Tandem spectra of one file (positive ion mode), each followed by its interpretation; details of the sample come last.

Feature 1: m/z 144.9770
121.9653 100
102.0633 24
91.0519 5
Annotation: Likely inorganic or metal-containing ion. A better scan would help confirm this. (p = 0.74). It comes off at 528 s.

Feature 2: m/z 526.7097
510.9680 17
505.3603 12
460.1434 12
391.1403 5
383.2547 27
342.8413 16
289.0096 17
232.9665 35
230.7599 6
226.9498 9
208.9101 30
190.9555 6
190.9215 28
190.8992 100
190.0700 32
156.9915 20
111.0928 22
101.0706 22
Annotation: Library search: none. No formula scored well. Low-mass fragments fit 111.0928 C6H11N2+, 101.0706 C4H9N2O+. It comes off at 548 s.

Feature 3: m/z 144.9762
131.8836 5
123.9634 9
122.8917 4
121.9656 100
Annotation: Likely inorganic or metal-containing ion. A better scan would help confirm this. (p = 0.73). It comes off at 561 s.

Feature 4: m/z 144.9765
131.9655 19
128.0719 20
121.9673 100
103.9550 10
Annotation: Likely inorganic or metal-containing ion. (p = 0.80). It comes off at 564 s.

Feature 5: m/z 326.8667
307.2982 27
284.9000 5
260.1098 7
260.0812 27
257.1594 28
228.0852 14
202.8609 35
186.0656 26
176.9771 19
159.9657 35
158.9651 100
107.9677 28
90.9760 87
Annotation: Likely inorganic or metal-containing ion. A better scan would help confirm this. (p = 0.74). It comes off at 584 s.

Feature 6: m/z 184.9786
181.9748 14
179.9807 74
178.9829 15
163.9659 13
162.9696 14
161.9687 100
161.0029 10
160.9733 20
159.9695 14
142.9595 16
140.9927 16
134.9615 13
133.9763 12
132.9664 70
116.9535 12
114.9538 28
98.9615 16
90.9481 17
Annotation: Likely inorganic or metal-containing ion. (p = 0.80). It comes off at 600 s.

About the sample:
Organism: Homo sapiens
Instrument: maXis
This injection: method: C18 reverse phase, ESI positive, maXis; material: facial skin swab; clinical group: healthy; extract: ethanol-water 1:1
Title: Shiseido skin samples
